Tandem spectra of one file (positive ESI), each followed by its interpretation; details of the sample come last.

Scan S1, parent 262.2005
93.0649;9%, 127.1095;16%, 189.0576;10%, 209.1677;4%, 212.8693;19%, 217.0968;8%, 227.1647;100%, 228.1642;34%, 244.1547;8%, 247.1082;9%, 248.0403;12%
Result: Tentative composition C13H28NO4+. Elutes at 2.9 min.
Peak assignments: 227.1647 C13H23O3+ loss of H2O + NH3

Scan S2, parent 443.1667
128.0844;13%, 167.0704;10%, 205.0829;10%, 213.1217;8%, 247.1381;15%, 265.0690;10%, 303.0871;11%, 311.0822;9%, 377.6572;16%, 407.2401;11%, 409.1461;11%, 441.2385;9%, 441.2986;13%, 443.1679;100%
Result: Tentative composition C22H28NaO8+. This scan alone may not settle the call. Elutes at 2.9 min.

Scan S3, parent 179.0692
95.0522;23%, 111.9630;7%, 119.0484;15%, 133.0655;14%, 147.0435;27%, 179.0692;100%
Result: C10H11O3+; most likely C10H10O3 as [M+H]+. No structure assigned. Elutes at 3.0 min.
Chance of each structure for C10H10O3 [M+H]+: 3-methoxy-3-phenylprop-2-enoic acid, COC(=CC(=O)O)c1ccccc1: 26%; Methyl 4-hydroxycinnamate, COC(=O)C=Cc1ccc(O)cc1: 18%; Coniferyl aldehyde, COc1cc(C=CC=O)ccc1O: 4%; none of these: 52%
Peak assignments: 119.0484 C8H7O+ loss of C2H4O2; 133.0655 C9H9O+ loss of CH2O2; 147.0435 C9H7O2+ loss of CH4O; 179.0692 precursor

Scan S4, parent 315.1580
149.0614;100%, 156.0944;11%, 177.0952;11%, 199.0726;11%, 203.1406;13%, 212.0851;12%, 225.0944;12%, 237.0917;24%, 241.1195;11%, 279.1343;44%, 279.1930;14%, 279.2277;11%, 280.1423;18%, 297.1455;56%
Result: Tentative composition C19H23O4+. This scan alone may not settle the call. Much of the strong signal is not assigned to this ion. Elutes at 2.7 min.

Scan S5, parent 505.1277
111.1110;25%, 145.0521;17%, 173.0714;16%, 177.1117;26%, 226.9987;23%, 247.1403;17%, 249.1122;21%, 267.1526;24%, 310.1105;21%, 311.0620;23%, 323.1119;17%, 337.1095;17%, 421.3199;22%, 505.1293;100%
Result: Tentative composition C22H26NaO12+. This scan alone may not settle the call. Elutes at 2.8 min.

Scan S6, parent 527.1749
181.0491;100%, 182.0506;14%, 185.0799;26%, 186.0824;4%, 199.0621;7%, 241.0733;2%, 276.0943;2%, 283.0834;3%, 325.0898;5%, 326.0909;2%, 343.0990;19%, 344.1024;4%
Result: [M+H]+ of C24H30O13; a weak lead is COc1cc(C(=O)OCC2OC(Oc3cc(OC)c(OC)c(OC)c3)C(O)C(O)C2O)cc(OC)c1O or something close to it. Class: Tannins. Elutes at 3.2 min.
Chance of each structure for C24H30O13 [M+H]+: COc1cc(C(=O)OCC2OC(Oc3cc(OC)c(OC)c(OC)c3)C(O)C(O)C2O)cc(OC)c1O: 12%; COc1cc(OC)c(OC2OC(COC(=O)c3cc(OC)c(O)c(OC)c3)C(O)C(O)C2O)c(OC)c1 (in silico): 4%; none of these: 84%
Peak assignments: 181.0491 C9H9O4+; 185.0799 C9H13O4+; 325.0898 C15H17O8+; 343.0990 C15H19O9+ loss of C9H12O4

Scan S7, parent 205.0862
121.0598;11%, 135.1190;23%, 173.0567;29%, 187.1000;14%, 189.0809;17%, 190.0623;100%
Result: Tentative composition C12H13O3+. Elutes at 3.1 min.
Chance of each structure for C12H12O3 [M+H]+: 5,8-dimethoxynaphthalen-1-ol, COc1ccc(OC)c2c(O)cccc12: 16%; 1-Naphthalenol, 4,8-dimethoxy-, COc1ccc(O)c2c(OC)cccc12: 8%; 1,8-dimethoxynaphthalen-2-ol, COc1cccc2ccc(O)c(OC)c12: 4%; none of these: 72%

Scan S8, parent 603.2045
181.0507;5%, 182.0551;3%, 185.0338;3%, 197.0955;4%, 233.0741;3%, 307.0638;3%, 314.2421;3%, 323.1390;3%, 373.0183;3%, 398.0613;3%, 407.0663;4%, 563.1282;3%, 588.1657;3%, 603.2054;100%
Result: Tentative composition C28H36NaO13+. This scan alone may not settle the call. Elutes at 3.0 min.

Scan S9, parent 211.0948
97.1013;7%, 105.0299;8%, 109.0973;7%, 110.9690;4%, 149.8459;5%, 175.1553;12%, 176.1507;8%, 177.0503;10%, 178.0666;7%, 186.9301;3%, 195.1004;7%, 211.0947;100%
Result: The ion is C9H16NaO4+. This scan alone may not settle the call. Elutes at 3.1 min.

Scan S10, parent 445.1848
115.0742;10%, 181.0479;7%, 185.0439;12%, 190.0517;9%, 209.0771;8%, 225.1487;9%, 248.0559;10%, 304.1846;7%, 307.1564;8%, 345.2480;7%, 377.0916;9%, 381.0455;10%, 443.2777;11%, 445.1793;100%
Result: Tentative composition C22H30NaO8+. This scan alone may not settle the call. Elutes at 3.1 min.

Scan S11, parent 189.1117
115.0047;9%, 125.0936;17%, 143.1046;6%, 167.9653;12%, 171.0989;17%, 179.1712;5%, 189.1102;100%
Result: C9H17O4+; most likely C9H16O4 as [M+H]+. No structure assigned. Elutes at 3.1 min.

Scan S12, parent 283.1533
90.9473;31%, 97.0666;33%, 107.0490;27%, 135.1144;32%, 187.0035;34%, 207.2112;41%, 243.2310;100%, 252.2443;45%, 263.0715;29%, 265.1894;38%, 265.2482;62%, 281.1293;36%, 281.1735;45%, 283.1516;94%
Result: Tentative composition C15H23O5+. This scan alone may not settle the call. Much of the strong signal is not assigned to this ion. Elutes at 3.1 min.

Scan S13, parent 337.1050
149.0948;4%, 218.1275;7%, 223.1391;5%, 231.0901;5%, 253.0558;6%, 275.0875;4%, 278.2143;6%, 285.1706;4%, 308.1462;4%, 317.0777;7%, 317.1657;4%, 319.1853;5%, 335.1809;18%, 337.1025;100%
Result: The ion is C18H18NaO5+. Another ion of the same compound would help confirm this. Elutes at 3.2 min.

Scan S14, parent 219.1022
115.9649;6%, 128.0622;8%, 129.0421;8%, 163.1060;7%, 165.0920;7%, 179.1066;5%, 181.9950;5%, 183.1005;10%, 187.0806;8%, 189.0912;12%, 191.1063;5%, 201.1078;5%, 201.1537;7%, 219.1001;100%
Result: The ion is C13H15O3+. This scan alone may not settle the call. Elutes at 2.7 min.

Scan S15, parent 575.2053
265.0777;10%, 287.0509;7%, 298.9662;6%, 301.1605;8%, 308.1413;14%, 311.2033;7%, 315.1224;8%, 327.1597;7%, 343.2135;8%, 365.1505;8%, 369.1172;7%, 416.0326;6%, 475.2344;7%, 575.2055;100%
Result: Tentative composition C27H36NaO12+. This scan alone may not settle the call. Elutes at 2.9 min.
Peak assignments: 327.1597 C20H23O4+; 343.2135 C18H31O6+; 575.2055 precursor

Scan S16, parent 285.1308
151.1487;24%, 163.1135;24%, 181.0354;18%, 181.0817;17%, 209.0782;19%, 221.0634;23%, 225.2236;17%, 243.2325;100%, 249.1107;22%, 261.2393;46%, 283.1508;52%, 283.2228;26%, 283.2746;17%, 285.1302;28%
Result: Tentative composition C12H22NaO6+. Another ion of the same compound would help confirm this. Much of the strong signal is not assigned to this ion. Elutes at 3.0 min.

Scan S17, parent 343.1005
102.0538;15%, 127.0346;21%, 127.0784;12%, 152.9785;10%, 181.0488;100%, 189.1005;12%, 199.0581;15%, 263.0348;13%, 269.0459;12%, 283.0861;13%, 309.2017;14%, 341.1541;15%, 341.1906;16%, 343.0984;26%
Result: The ion is C15H19O9+. This scan alone may not settle the call. Elutes at 2.8 min.

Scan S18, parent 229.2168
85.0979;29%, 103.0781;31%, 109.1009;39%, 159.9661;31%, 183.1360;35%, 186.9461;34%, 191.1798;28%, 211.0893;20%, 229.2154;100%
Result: Tentative composition C14H29O2+. Elutes at 3.1 min.

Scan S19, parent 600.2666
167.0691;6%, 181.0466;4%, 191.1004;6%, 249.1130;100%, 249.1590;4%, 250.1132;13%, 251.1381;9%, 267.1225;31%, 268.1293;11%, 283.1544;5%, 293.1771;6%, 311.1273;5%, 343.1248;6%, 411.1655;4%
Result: [M+NH4]+ of C28H38O13; a weak lead is Lyoniresinol 9'-glucoside, COc1cc(C2c3c(cc(OC)c(O)c3OC)CC(CO)C2COC2OC(CO)C(O)C(O)C2O)cc(OC)c1O or something close to it. Class: Lignan glycosides. Elutes at 2.7 min.
Chance of each structure for C28H38O13 [M+NH4]+: Lyoniresinol 9'-glucoside, COc1cc(C2c3c(cc(OC)c(O)c3OC)CC(CO)C2COC2OC(CO)C(O)C(O)C2O)cc(OC)c1O: 54%; Lyoniresinol 9-glucoside, COc1cc(C2c3c(cc(OC)c(O)c3OC)CC(COC3OC(CO)C(O)C(O)C3O)C2CO)cc(OC)c1O: 17%; none of these: 29%
Peak assignments: 167.0691 C9H11O3+; 249.1130 C14H17O4+; 267.1225 C14H19O5+; 283.1544 C15H23O5+; 311.1273 C19H19O4+; 343.1248 C12H23O11+; 411.1655 C20H27O9+ loss of C8H15NO4

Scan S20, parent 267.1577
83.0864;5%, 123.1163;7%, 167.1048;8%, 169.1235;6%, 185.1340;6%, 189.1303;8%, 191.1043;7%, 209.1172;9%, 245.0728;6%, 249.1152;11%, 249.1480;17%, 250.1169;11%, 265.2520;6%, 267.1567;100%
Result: The ion is C15H23O4+. This scan alone may not settle the call. Elutes at 3.1 min.

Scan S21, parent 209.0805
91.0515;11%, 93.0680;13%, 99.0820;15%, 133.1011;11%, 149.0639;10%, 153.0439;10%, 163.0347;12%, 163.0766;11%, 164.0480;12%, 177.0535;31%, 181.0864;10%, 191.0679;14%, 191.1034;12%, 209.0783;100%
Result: Mass differences fit CO to 181.0864, CH4O to 177.0535. Fragments with one fitting formula: 133.1011 C10H13+. Formula: undetermined. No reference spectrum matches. Elutes at 3.1 min.

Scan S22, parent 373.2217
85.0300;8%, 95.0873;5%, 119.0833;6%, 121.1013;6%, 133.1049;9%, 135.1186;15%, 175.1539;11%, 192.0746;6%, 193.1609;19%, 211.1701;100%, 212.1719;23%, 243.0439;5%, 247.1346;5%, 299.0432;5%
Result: C19H33O7+; most likely C19H32O7 as [M+H]+. No structure assigned. This scan alone may not settle the call. Elutes at 3.1 min.
Peak assignments: 121.1013 C9H13+; 211.1701 C13H23O2+ loss of C6H10O5

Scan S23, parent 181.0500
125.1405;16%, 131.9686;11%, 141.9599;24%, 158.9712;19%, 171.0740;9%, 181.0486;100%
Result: Tentative composition C9H9O4+. This scan alone may not settle the call. Elutes at 2.8 min.

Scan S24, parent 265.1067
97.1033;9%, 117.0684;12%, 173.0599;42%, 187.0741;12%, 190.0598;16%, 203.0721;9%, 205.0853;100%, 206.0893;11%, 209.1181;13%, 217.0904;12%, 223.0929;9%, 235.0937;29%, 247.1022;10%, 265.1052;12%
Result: The ion is C14H17O5+. This scan alone may not settle the call. Elutes at 3.1 min.
Peak assignments: 117.0684 C9H9+ loss of C5H8O5; 173.0599 C11H9O2+ loss of C3H8O3; 187.0741 C12H11O2+ loss of C2H6O3; 205.0853 C12H13O3+ loss of C2H4O2; 209.1181 C12H17O3+ loss of C2O2; 265.1052 precursor

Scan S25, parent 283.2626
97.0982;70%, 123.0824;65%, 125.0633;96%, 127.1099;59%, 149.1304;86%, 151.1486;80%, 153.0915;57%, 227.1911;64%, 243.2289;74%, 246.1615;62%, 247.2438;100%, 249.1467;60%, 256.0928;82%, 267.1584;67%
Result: Tentative composition C18H35O2+. Much of the strong signal is not assigned to this ion. Elutes at 3.0 min.

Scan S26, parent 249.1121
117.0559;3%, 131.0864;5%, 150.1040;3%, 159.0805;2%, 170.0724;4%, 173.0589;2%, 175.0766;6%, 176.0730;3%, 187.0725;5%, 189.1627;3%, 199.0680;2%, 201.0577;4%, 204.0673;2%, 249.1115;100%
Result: Tentative composition C14H17O4+. Elutes at 2.9 min.

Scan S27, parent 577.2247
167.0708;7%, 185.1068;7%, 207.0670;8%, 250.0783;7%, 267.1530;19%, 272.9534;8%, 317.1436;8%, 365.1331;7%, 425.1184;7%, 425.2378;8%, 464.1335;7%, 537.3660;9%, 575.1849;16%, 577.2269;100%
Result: Tentative composition C27H38NaO12+. This scan alone may not settle the call. Elutes at 3.0 min.

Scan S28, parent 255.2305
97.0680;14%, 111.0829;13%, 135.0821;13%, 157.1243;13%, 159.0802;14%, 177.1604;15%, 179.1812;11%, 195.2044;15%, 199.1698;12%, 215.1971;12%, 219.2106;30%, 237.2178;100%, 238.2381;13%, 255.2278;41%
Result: Tentative composition C16H31O2+. Elutes at 3.0 min.

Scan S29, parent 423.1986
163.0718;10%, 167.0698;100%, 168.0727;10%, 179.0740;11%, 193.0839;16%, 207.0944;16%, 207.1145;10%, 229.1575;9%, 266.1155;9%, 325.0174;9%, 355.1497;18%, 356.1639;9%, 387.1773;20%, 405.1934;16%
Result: Tentative composition C22H31O8+. Elutes at 3.0 min.
Chance of each structure for C22H30O8 [M+H]+: 5,5'-Dimethoxysecoisolariciresinol, COc1cc(CC(CO)C(CO)Cc2cc(OC)c(O)c(OC)c2)cc(OC)c1O: 38%; none of these: 62%
Peak assignments: 167.0698 C9H11O3+; 229.1575 C16H21O+ loss of C6H10O7; 387.1773 C22H27O6+ loss of 2 H2O; 405.1934 C22H29O7+ loss of H2O

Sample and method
MS platform: maXis
Study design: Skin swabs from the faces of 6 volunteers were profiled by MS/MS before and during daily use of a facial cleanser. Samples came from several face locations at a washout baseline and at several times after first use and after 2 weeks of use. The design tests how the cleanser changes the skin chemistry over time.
Run type: blank
Dataset: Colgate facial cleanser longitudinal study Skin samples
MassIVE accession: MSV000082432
